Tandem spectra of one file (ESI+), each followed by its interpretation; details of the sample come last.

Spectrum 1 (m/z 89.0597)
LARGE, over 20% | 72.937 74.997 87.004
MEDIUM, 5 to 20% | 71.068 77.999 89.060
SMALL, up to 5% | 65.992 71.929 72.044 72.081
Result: Best ion formula, uncertain: C4H9O2+. This spectrum alone may not be enough to confirm it. Some main peaks are unassigned, so the spectrum may be mixed.

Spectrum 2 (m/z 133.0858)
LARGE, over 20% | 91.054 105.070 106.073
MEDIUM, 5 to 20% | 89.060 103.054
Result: Composition C6H13O3+; not identified further. Some main peaks are unassigned, so the spectrum may be mixed.

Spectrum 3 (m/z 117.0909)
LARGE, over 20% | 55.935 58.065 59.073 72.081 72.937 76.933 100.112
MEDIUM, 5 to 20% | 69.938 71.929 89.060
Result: Neutral losses: C2H4 to 89.060. Small ions: 89.060 C4H9O2+, 72.081 C4H10N+, 58.065 C3H8N+.

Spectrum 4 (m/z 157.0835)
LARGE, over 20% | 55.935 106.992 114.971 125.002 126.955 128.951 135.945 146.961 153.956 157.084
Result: Best ion formula, uncertain: C6H14NaO3+. This spectrum alone may not be enough to confirm it. Some main peaks are unassigned, so the spectrum may be mixed.

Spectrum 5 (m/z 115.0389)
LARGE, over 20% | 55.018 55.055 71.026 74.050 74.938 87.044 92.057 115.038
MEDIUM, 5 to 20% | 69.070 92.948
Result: Neutral losses: CO to 87.044, C2H4O2 to 55.018. Small ions: 87.044 C4H7O2+, 55.055 C4H7+, 55.018 C3H3O+.

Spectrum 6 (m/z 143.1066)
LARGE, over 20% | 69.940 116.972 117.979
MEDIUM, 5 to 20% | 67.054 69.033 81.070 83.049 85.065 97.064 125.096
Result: Likely formula C8H14O2 ([M+H]+, ion C8H15O2+). Some main peaks are unassigned, so the spectrum may be mixed.

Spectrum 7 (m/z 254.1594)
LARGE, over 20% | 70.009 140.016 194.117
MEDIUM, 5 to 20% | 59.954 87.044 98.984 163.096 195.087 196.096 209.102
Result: Best ion formula, uncertain: C10H24NO6+. This spectrum alone may not be enough to confirm it. Some main peaks are unassigned, so the spectrum may be mixed.

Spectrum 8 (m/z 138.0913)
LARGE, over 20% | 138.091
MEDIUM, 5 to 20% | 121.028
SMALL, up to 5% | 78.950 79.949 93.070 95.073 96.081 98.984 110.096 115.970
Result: Best ion formula, uncertain: C8H12NO+.

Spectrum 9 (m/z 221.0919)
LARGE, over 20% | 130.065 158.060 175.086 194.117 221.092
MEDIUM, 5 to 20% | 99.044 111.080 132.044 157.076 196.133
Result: [M+H]+ of C11H12N2O3; best candidate, uncertain: Oxindolylalanine, NC(CC1C(=O)Nc2ccccc21)C(=O)O.
Candidates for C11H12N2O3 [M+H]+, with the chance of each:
- Oxindolylalanine, NC(CC1C(=O)Nc2ccccc21)C(=O)O (51%)
- O=C(O)C1CC2c3ccccc3NOC2N1 (5%)
- none of these (44%)
Peak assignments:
- m/z 221.092 C11H13N2O3+ precursor
- m/z 175.086 C10H11N2O+ (loss of CH2O2)
- m/z 158.060 C10H8NO+ (loss of CH5NO2)
- m/z 157.076 C10H9N2+ (loss of CH2O2 + H2O)
- m/z 132.044 C8H6NO+ (loss of C3H7NO2)
- m/z 130.065 C9H8N+ (loss of C2H5NO3)
- m/z 111.080 C7H11O+ (loss of C4H2N2O2)
- m/z 99.044 C5H7O2+ (loss of C6H6N2O)

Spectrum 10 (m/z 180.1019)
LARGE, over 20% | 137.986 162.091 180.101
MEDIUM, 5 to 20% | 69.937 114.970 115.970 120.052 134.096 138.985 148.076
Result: Likely formula C10H13NO2 ([M+H]+, ion C10H14NO2+).
Peak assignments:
- m/z 180.101 C10H14NO2+ precursor
- m/z 162.091 C10H12NO+ (loss of H2O)
- m/z 148.076 C9H10NO+ (loss of CH4O)
- m/z 134.096 C9H12N+ (loss of CH2O2)

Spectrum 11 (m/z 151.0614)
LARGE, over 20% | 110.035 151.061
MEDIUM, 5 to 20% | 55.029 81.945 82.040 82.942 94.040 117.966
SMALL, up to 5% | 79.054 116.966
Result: Composition C6H7N4O+; not identified further.

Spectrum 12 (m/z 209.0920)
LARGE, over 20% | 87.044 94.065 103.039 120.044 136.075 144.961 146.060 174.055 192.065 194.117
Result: Best structure, with high confidence: Kynurenine, Nc1ccccc1C(=O)CC(N)C(=O)O (C10H12N2O3, [M+H]+). Likely class: Organooxygen compounds.
Candidates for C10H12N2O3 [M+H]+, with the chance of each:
- Kynurenine, Nc1ccccc1C(=O)CC(N)C(=O)O (94%)
- none of these (6%)
Peak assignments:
- m/z 192.065 C10H10NO3+ (loss of NH3)
- m/z 174.055 C10H8NO2+ (loss of H2O + NH3)
- m/z 146.060 C9H8NO+ (loss of CH5NO2)
- m/z 136.075 C8H10NO+ (*CC(=O)c1ccccc1N)
- m/z 120.044 C7H6NO+ (*C(=O)c1ccccc1N)
- m/z 103.039 C4H7O3+ (loss of C6H6N2)
- m/z 94.065 C6H8N+ (*c1ccccc1N)
- m/z 87.044 C4H7O2+ (loss of C6H6N2O)

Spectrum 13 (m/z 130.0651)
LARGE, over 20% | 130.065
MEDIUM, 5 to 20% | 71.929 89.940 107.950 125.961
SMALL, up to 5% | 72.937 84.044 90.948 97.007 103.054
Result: Best ion formula, uncertain: C9H8N+.

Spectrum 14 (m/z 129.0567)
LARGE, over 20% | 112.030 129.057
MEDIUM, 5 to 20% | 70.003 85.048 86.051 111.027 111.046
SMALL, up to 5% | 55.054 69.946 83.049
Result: Neutral losses: NH3 to 112.030, H2O to 111.046, HNCO to 86.051. Small ions: 55.054 C4H7+.

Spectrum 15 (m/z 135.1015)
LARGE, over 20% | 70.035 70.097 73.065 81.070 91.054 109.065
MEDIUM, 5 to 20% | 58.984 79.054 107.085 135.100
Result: Likely formula C6H14O3 ([M+H]+, ion C6H15O3+). Some main peaks are unassigned, so the spectrum may be mixed.
